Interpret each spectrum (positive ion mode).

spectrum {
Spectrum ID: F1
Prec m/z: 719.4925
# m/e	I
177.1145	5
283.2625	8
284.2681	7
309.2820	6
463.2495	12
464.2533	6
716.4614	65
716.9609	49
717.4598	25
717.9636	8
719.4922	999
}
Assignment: Ion formula probably C36H72NaO12+. It comes off at 7.3 min.

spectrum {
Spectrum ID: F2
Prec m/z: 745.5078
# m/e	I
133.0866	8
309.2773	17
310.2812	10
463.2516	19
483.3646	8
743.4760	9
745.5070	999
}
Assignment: Ion formula probably C38H74NaO12+. It comes off at 7.4 min.
Structure candidates for C38H74O12 [M+Na]+, most likely first: CCCCCCCCC=CCCCCCCCC(=O)OCCOCCOCCOCCOCCOCCOCCOCCOCCOCCO (in silico): 22% | other: 78%
Annotated peaks: 745.5070 = C38H74NaO12+ (precursor) | 309.2773 = C20H37O2+

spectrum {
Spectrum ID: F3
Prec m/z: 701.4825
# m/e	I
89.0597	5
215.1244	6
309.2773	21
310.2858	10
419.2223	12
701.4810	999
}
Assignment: Ion formula probably C36H70NaO11+. It comes off at 7.4 min.
Structure candidates for C36H70O11 [M+Na]+, most likely first: CCCCCCCCC=CCCCCCCCC(=O)OCCOCCOCCOCCOCCOCCOCCOCCOCCO: 39% | other: 61%
Annotated peaks: 701.4810 = C36H70NaO11+ (precursor) | 419.2223 = C18H36NaO9+ | 309.2773 = C20H37O2+ | 215.1244 = C9H20NaO4+ | 89.0597 = C4H9O2+

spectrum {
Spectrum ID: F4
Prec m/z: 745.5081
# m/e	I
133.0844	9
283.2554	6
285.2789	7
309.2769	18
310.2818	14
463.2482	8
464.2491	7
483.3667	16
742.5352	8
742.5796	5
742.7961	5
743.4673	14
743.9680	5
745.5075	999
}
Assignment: Ion formula probably C38H74NaO12+. This scan alone may not settle the call. It comes off at 7.4 min.

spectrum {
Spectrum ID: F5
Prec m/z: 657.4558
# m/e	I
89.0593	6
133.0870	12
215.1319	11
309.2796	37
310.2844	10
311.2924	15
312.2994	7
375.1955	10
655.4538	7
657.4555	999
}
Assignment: Ion formula C34H66NaO10+; adduct and structure open. This scan alone may not settle the call. It comes off at 7.4 min.

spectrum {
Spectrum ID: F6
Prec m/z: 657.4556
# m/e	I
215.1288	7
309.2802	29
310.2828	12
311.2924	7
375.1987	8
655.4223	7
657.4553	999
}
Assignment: Ion formula probably C34H66NaO10+. This scan alone may not settle the call. It comes off at 7.4 min.

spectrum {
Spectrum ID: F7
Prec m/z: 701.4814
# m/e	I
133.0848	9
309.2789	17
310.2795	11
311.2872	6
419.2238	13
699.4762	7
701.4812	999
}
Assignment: Tentatively CCCCCCCCC=CCCCCCCCC(=O)OCCOCCOCCOCCOCCOCCOCCOCCOCCO or a related isomer (C36H70O11, [M+Na]+). It comes off at 7.5 min.
Structure candidates for C36H70O11 [M+Na]+, most likely first: CCCCCCCCC=CCCCCCCCC(=O)OCCOCCOCCOCCOCCOCCOCCOCCOCCO: 51% | other: 49%
Annotated peaks: 309.2789 = C20H37O2+ | 133.0848 = C6H13O3+

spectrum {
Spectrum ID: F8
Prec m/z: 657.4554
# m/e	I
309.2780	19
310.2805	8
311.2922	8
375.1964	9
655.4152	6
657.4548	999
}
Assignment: Tentatively CCCCCCCCC=CCCCCCCCC(=O)OCCOCCOCCOCCOCCOCCOCCOCCO or a related isomer (C34H66O10, [M+Na]+). Likely class: Fatty Acyls. It comes off at 7.5 min.
Structure candidates for C34H66O10 [M+Na]+, most likely first: CCCCCCCCC=CCCCCCCCC(=O)OCCOCCOCCOCCOCCOCCOCCOCCO: 65% | other: 35%
Annotated peaks: 657.4548 = C34H66NaO10+ (precursor) | 375.1964 = C16H32NaO8+ | 311.2922 = C20H39O2+ | 309.2780 = C20H37O2+

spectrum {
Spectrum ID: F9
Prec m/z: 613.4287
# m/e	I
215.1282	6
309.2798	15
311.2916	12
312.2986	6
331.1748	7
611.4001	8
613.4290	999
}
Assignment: Ion formula probably C32H62NaO9+. This scan alone may not settle the call. It comes off at 7.5 min.

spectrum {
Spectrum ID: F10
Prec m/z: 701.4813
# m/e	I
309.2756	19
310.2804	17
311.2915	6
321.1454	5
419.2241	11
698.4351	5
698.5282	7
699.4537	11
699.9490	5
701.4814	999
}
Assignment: Ion formula probably C36H70NaO11+. This scan alone may not settle the call. It comes off at 7.5 min.

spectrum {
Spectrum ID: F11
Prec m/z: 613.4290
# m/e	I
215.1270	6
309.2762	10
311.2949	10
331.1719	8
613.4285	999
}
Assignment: Ion C32H62NaO9+, likely [M+Na]+ of C32H62O9; structure open. Likely class: Fatty Acyls. It comes off at 7.5 min.
Structure candidates for C32H62O9 [M+Na]+, most likely first: CCCCCCCCC=CCCCCCCCC(=O)OCCOCCOCCOCCOCCOCCOCCO (in silico): 20% | other: 80%
Annotated peaks: 613.4285 = C32H62NaO9+ (precursor) | 331.1719 = C14H28NaO7+ | 215.1270 = C11H19O4+

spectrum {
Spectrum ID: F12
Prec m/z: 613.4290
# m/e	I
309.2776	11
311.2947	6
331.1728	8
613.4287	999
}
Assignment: Ion C32H62NaO9+, likely [M+Na]+ of C32H62O9; structure open. Likely class: Fatty Acyls. It comes off at 7.5 min.
Structure candidates for C32H62O9 [M+Na]+, most likely first: CCCCCCCCC=CCCCCCCCC(=O)OCCOCCOCCOCCOCCOCCOCCO (in silico): 20% | other: 80%
Annotated peaks: 613.4287 = C32H62NaO9+ (precursor) | 309.2776 = C20H37O2+

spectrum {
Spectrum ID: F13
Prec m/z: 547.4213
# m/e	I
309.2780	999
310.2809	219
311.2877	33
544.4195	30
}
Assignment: Tentatively CCCCCCCCC=CCCCCCCCC(=O)OCCOCCOCCOCCOCCOCCO or a related isomer (C30H58O8, [M+H]+). Likely class: Fatty Acyls. It comes off at 7.5 min.
Structure candidates for C30H58O8 [M+H]+, most likely first: CCCCCCCCC=CCCCCCCCC(=O)OCCOCCOCCOCCOCCOCCO: 54% | other: 46%
Annotated peaks: 309.2780 = C20H37O2+

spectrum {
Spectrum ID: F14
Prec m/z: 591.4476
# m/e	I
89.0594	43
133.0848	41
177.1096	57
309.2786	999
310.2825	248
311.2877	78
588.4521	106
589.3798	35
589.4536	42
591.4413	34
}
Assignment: Ion C32H63O9+, likely [M+H]+ of C32H62O9; structure open. Likely class: Fatty Acyls. It comes off at 7.5 min.
Structure candidates for C32H62O9 [M+H]+, most likely first: CCCCCCCCC=CCCCCCCCC(=O)OCCOCCOCCOCCOCCOCCOCCO (in silico): 18% | other: 82%
Annotated peaks: 591.4413 = C32H63O9+ (precursor) | 309.2786 = C20H37O2+

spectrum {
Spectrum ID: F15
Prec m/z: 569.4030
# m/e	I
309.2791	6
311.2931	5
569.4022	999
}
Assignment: Ion formula probably C30H58NaO8+. This scan alone may not settle the call. It comes off at 7.5 min.

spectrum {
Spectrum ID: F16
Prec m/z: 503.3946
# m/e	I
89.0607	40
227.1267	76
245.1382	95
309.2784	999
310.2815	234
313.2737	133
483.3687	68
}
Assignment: Ion C28H55O7+, likely [M+H]+ of C28H54O7; structure open. Likely class: Fatty Acyls. It comes off at 7.5 min.
Annotated peaks: 313.2737 = C19H37O3+ (loss of C9H18O4) | 309.2784 = C20H37O2+ (loss of C8H18O5) | 245.1382 = C12H21O5+ | 227.1267 = C12H19O4+
